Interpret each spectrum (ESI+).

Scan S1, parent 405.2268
ions = [(81.070, 7, "C6H9+"), (93.070, 6, "C7H9+"), (95.050, 4, "C6H7O+"), (107.086, 9, "C8H11+"), (109.065, 6, "C7H9O+"), (109.101, 4, "C8H13+"), (119.086, 6, "C9H11+"), (123.081, 8, "C8H11O+"), (125.096, 7), (135.081, 8, "C9H11O+"), (137.060, 6, "C8H9O2+"), (149.097, 4, "C10H13O+"), (167.070, 10, "C9H11O3+"), (223.095, 5), (234.149, 24), (234.187, 8), (289.142, 7), (405.227, 100, "C23H33O6+ precursor")]
Best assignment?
Ion formula probably C23H33O6+. Retention time: 4.5 min.

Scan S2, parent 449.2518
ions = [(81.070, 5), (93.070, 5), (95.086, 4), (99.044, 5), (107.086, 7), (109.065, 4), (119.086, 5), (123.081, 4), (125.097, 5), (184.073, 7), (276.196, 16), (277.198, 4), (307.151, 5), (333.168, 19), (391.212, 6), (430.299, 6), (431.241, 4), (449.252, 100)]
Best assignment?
Neutral losses: H2O to 431.241. Low-mass fragments fit 123.081 C8H11O+, 119.086 C9H11+, 109.065 C7H9O+, 107.086 C8H11+, 99.044 C5H7O2+, 95.086 C7H11+, 93.070 C7H9+, 81.070 C6H9+. Retention time: 4.5 min.

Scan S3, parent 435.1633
ions = [(81.070, 2, "C6H9+"), (93.070, 1, "C7H9+"), (97.101, 2, "C7H13+"), (107.049, 2, "C7H7O+"), (107.086, 2, "C8H11+"), (125.096, 3), (163.112, 2, "C11H15O+"), (173.096, 1, "C12H13O+"), (181.050, 1, "C9H9O4+"), (208.073, 1, "C11H12O4+•"), (227.128, 3, "C12H19O4+"), (235.095, 2, "C11H16NaO4+"), (262.181, 11), (263.184, 3), (290.212, 10), (291.215, 3), (293.136, 3, "C14H22NaO5+"), (435.164, 100, "C20H28NaO9+ precursor")]
What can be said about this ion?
Ion formula probably C20H28NaO9+. A better scan would help confirm this. Retention time: 4.5 min.

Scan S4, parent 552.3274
ions = [(60.081, 6, "C3H10N+"), (67.055, 3), (83.050, 3), (86.097, 22, "C5H12N+"), (93.070, 3), (95.050, 4, "C6H7O+"), (104.107, 77, "C5H14NO+"), (125.000, 5, "C2H6O4P+"), (125.097, 5), (165.090, 3), (184.074, 100, "C5H15NO4P+"), (185.077, 4), (191.105, 3), (335.184, 4), (435.236, 3), (534.334, 4), (552.319, 9)]
What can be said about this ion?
A weak lead: PC 18:1;O, C26H50NO9P, [M+H]+. Retention time: 4.5 min.

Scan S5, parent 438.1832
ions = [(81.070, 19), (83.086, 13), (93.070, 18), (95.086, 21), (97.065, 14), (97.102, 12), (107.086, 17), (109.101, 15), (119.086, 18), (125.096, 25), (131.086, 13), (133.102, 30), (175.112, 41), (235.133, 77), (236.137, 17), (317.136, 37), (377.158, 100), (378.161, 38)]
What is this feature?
Low-mass fragments fit 131.086 C10H11+, 119.086 C9H11+, 109.101 C8H13+, 107.086 C8H11+, 97.102 C7H13+, 97.065 C6H9O+, 95.086 C7H11+, 93.070 C7H9+, 83.086 C6H11+, 81.070 C6H9+. Retention time: 4.5 min.

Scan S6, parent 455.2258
ions = [(55.055, 1, "C4H7+"), (67.055, 1, "C5H7+"), (83.086, 3, "C6H11+"), (93.070, 1), (97.101, 7, "C7H13+"), (107.086, 2, "C8H11+"), (119.086, 1), (125.096, 11), (135.081, 1), (153.091, 1), (171.102, 2, "C9H15O3+"), (189.112, 10, "C9H17O4+"), (211.094, 31, "C9H16NaO4+"), (212.098, 1), (245.139, 8, "C12H21O5+"), (267.120, 23, "C12H20NaO5+"), (268.124, 1), (455.226, 100, "C21H36NaO9+ precursor")]
What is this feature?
Ion formula probably C21H36NaO9+. Retention time: 4.5 min.

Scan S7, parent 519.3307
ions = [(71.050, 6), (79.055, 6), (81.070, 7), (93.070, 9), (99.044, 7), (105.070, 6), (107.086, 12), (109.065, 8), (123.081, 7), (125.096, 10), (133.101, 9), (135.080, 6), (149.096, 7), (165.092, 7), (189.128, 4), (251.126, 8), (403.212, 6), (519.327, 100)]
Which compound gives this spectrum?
Low-mass fragments fit 149.096 C10H13O+, 123.081 C8H11O+, 109.065 C7H9O+, 107.086 C8H11+, 105.070 C8H9+, 99.044 C5H7O2+, 93.070 C7H9+, 81.070 C6H9+, 79.055 C6H7+, 71.050 C4H7O+. Retention time: 4.5 min.

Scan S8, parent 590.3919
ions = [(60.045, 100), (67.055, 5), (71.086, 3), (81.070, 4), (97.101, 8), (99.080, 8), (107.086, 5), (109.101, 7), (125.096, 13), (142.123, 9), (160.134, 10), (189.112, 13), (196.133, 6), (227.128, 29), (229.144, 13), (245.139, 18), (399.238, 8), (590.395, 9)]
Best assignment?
Low-mass fragments fit 160.134 C8H18NO2+, 142.123 C8H16NO+, 109.101 C8H13+, 107.086 C8H11+, 99.080 C6H11O+, 97.101 C7H13+, 60.045 C2H6NO+. Candidate ion formulas, none certain: C30H56NO10+ 0.18. Retention time: 4.5 min.

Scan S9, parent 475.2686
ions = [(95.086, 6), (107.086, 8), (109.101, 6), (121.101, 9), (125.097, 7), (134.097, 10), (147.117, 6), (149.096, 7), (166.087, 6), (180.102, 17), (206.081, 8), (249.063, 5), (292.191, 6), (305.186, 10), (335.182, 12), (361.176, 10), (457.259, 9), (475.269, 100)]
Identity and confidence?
Neutral losses: H2O to 457.259. Low-mass fragments fit 166.087 C9H12NO2+, 149.096 C10H13O+, 147.117 C11H15+, 134.097 C9H12N+, 109.101 C8H13+, 107.086 C8H11+, 95.086 C7H11+. Retention time: 4.5 min.

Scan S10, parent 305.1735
ions = [(81.070, 15, "C6H9+"), (93.070, 18, "C7H9+"), (95.049, 13, "C6H7O+"), (95.086, 15, "C7H11+"), (107.086, 15, "C8H11+"), (119.086, 13, "C9H11+"), (121.101, 17), (133.102, 13), (135.081, 20, "C9H11O+"), (145.102, 14, "C11H13+"), (161.097, 16, "C11H13O+"), (180.103, 28), (241.161, 13), (259.169, 24), (269.154, 13), (287.164, 27), (287.201, 14), (305.173, 100, "C16H26NaO4+ precursor")]
What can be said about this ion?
Ion formula probably C16H26NaO4+. This ion alone may not settle the call. Retention time: 4.5 min.

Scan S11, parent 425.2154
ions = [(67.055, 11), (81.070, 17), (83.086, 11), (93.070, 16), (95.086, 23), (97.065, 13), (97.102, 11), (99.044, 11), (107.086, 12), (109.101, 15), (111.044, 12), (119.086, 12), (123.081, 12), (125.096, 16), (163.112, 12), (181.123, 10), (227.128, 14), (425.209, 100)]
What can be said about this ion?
Low-mass fragments fit 163.112 C11H15O+, 123.081 C8H11O+, 119.086 C9H11+, 111.044 C6H7O2+, 109.101 C8H13+, 107.086 C8H11+, 99.044 C5H7O2+, 97.102 C7H13+, 97.065 C6H9O+, 95.086 C7H11+, 93.070 C7H9+, 83.086 C6H11+, 81.070 C6H9+, 67.055 C5H7+. Candidate ion formulas, none certain: C22H33O8+ 0.27. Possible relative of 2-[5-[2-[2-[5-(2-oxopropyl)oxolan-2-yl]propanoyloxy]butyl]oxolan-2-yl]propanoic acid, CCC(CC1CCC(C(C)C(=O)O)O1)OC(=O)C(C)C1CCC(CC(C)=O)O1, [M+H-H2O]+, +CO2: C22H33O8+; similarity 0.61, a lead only. Retention time: 4.5 min.

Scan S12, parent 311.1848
ions = [(67.055, 40, "C5H7+"), (79.055, 36, "C6H7+"), (81.070, 78, "C6H9+"), (93.070, 50, "C7H9+"), (95.086, 89, "C7H11+"), (99.081, 42, "C6H11O+"), (107.086, 60, "C8H11+"), (109.101, 43, "C8H13+"), (111.080, 41, "C7H11O+"), (119.086, 42, "C9H11+"), (121.101, 41), (123.081, 100, "C8H11O+"), (125.096, 75), (133.101, 36), (140.107, 95), (154.123, 45), (208.061, 74), (275.201, 40)]
Which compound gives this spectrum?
Ion formula probably C17H27O5+. Retention time: 4.6 min.
Possible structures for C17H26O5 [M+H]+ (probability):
- Botrydial, CC(=O)OC1CC(C)C(C=O)C2(O)C1C(C)(C)CC2(C)C=O (0.25)
- CC(=O)OC1CC(C(C)(C)O)OC2CCC(C)=C(C=O)C12C (0.03)
- not listed (0.72)

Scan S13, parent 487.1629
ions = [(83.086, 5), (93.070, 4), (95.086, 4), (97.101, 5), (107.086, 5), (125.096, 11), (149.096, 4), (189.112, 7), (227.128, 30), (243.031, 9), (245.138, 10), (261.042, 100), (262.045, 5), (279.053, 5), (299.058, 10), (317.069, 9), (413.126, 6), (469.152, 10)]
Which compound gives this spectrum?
Low-mass fragments fit 107.086 C8H11+, 97.101 C7H13+. Candidate ion formulas, none certain: C22H31O10S+ 0.35. Retention time: 4.6 min.

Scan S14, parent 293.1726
ions = [(81.070, 19, "C6H9+"), (93.070, 34, "C7H9+"), (95.086, 24, "C7H11+"), (99.081, 15, "C6H11O+"), (105.070, 16, "C8H9+"), (107.086, 21, "C8H11+"), (119.086, 17, "C9H11+"), (121.101, 16), (123.042, 52, "C5H8NaO2+"), (123.081, 19, "C8H11O+"), (127.112, 15, "C8H15O+"), (149.096, 19, "C10H13O+"), (151.112, 24, "C10H15O+"), (163.112, 16, "C11H15O+"), (168.102, 25), (275.164, 18), (275.201, 24), (293.173, 100, "C15H26NaO4+ precursor")]
Best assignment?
Ion C15H26NaO4+, likely [M+Na]+ of C15H26O4; structure open. A better scan would help confirm this. Retention time: 4.6 min.

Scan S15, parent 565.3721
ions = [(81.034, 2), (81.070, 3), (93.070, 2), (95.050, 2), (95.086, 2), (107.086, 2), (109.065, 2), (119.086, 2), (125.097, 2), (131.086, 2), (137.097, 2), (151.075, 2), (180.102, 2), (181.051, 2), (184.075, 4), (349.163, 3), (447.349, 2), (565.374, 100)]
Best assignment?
Low-mass fragments fit 137.097 C9H13O+, 131.086 C10H11+, 119.086 C9H11+, 109.065 C7H9O+, 107.086 C8H11+, 95.086 C7H11+, 95.050 C6H7O+, 93.070 C7H9+, 81.070 C6H9+, 81.034 C5H5O+. Retention time: 4.6 min.

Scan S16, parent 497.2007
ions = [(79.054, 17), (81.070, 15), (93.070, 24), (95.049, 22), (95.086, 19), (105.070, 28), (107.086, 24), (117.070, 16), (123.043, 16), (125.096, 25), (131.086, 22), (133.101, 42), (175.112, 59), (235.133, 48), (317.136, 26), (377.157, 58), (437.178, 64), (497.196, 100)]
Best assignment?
Neutral losses: C6H12O6 to 317.136. Low-mass fragments fit 131.086 C10H11+, 117.070 C9H9+, 107.086 C8H11+, 105.070 C8H9+, 95.086 C7H11+, 95.049 C6H7O+, 93.070 C7H9+, 81.070 C6H9+, 79.054 C6H7+. Retention time: 4.6 min.

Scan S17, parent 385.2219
ions = [(55.055, 13, "C4H7+"), (67.055, 24, "C5H7+"), (81.070, 10, "C6H9+"), (83.086, 26, "C6H11+"), (93.070, 7, "C7H9+"), (95.086, 100, "C7H11+"), (97.101, 36, "C7H13+"), (107.086, 14, "C8H11+"), (109.101, 15, "C8H13+"), (111.081, 12, "C7H11O+"), (123.080, 7, "C8H11O+"), (125.096, 38), (159.102, 11, "C8H15O3+"), (175.097, 9, "C8H15O4+"), (189.112, 24, "C9H17O4+"), (227.128, 12, "C12H19O4+"), (324.255, 7), (385.223, 29, "C20H33O7+ precursor")]
What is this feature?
Ion formula probably C20H33O7+. A better scan would help confirm this. Retention time: 4.6 min.

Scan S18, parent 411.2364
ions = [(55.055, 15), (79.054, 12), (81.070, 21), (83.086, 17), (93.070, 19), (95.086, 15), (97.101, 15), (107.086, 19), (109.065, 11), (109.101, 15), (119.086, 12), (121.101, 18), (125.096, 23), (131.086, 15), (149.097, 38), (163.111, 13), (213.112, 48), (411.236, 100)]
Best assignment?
Low-mass fragments fit 149.097 C10H13O+, 131.086 C10H11+, 119.086 C9H11+, 109.101 C8H13+, 109.065 C7H9O+, 107.086 C8H11+, 97.101 C7H13+, 95.086 C7H11+, 93.070 C7H9+, 83.086 C6H11+, 81.070 C6H9+, 79.054 C6H7+, 55.055 C4H7+. Candidate ion formulas, none certain: C22H35O7+ 0.40. Retention time: 4.6 min.

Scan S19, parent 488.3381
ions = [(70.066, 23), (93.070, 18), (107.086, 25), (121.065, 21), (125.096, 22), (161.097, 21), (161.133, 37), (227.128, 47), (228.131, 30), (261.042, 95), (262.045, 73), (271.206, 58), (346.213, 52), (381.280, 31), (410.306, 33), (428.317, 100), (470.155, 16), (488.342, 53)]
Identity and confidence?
Neutral losses: C2H4O2 to 428.317. Low-mass fragments fit 161.133 C12H17+, 121.065 C8H9O+, 107.086 C8H11+, 93.070 C7H9+, 70.066 C4H8N+. Often a marker: 70.066 (proline immonium); isomers are possible. Retention time: 4.6 min.

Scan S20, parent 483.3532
ions = [(57.034, 10, "C3H5O+"), (59.050, 100, "C3H7O+"), (81.070, 6, "C6H9+"), (93.070, 5, "C7H9+"), (95.086, 6, "C7H11+"), (97.065, 5, "C6H9O+"), (97.101, 5, "C7H13+"), (99.081, 5, "C6H11O+"), (104.107, 17), (107.086, 7, "C8H11+"), (109.101, 5, "C8H13+"), (111.081, 5, "C7H11O+"), (115.076, 5, "C6H11O2+"), (117.091, 25, "C6H13O2+"), (123.042, 33), (125.096, 7), (167.068, 6), (184.074, 13, "C9H12O4+•")]
Identity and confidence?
[M+H]+ of C24H50O9, probably PPG (8), CC(O)COC(C)COC(C)COC(C)COC(C)COC(C)COC(C)COC(C)CO. Class: Organooxygen compounds. Retention time: 4.6 min.
Possible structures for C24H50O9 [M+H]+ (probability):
- PPG (8), CC(O)COC(C)COC(C)COC(C)COC(C)COC(C)COC(C)COC(C)CO (0.79)
- not listed (0.21)

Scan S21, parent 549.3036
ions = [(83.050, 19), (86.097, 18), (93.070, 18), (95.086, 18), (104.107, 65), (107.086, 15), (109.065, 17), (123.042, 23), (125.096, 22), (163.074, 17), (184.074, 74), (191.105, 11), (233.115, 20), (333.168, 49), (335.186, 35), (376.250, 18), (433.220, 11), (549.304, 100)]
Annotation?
Low-mass fragments fit 109.065 C7H9O+, 107.086 C8H11+, 104.107 C5H14NO+, 95.086 C7H11+, 93.070 C7H9+, 86.097 C5H12N+, 83.050 C5H7O+. Often a marker: 104.107 (choline); isomers are possible. Retention time: 4.6 min.

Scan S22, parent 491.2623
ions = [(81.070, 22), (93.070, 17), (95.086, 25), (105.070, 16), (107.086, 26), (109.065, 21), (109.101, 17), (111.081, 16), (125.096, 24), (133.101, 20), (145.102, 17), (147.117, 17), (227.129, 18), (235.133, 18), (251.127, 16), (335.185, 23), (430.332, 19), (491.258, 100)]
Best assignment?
Low-mass fragments fit 147.117 C11H15+, 145.102 C11H13+, 111.081 C7H11O+, 109.101 C8H13+, 109.065 C7H9O+, 107.086 C8H11+, 105.070 C8H9+, 95.086 C7H11+, 93.070 C7H9+, 81.070 C6H9+. Candidate ion formulas, none certain: C27H39O8+ 0.12; C25H40NaO8+ 0.11. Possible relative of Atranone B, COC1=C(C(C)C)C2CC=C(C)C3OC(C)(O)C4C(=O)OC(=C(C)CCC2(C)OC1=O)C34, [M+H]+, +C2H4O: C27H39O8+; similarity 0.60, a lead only. Retention time: 4.6 min.

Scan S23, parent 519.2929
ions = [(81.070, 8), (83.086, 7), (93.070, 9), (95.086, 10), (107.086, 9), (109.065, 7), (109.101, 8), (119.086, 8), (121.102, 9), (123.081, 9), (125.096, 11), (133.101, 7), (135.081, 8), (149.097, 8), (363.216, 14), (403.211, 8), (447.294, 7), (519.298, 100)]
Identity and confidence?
Low-mass fragments fit 149.097 C10H13O+, 135.081 C9H11O+, 123.081 C8H11O+, 119.086 C9H11+, 109.101 C8H13+, 109.065 C7H9O+, 107.086 C8H11+, 95.086 C7H11+, 93.070 C7H9+, 83.086 C6H11+, 81.070 C6H9+. Candidate ion formulas, none certain: C27H44NaO8+ 0.28. Retention time: 4.6 min.

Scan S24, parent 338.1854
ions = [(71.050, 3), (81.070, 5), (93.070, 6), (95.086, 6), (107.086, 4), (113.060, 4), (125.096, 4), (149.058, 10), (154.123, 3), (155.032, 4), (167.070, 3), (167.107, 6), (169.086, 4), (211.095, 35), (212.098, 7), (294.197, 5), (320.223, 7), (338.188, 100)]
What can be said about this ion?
Low-mass fragments fit 167.107 C10H15O2+, 154.123 C9H16NO+, 113.060 C6H9O2+, 107.086 C8H11+, 95.086 C7H11+, 93.070 C7H9+, 81.070 C6H9+, 71.050 C4H7O+. Retention time: 4.6 min.

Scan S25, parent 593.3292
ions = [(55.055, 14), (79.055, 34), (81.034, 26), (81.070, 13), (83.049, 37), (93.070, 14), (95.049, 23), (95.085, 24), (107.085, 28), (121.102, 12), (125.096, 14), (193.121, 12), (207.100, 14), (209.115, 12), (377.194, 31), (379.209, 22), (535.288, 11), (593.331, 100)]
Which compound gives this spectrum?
Low-mass fragments fit 107.085 C8H11+, 95.085 C7H11+, 95.049 C6H7O+, 93.070 C7H9+, 83.049 C5H7O+, 81.070 C6H9+, 81.034 C5H5O+, 79.055 C6H7+, 55.055 C4H7+. Candidate ion formulas, none certain: C30H50NaO10+ 0.10. Retention time: 4.6 min.

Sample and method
Organism: Homo sapiens
Acquired on: Q Exactive
Swab type: S3
Method: C18 RP-UHPLC Q Exactive positive
Material: feces
Extract: 90% methanol
Title: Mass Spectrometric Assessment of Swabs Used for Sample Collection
Keywords: Swab, metabolomics, GNPS, feces
Accession: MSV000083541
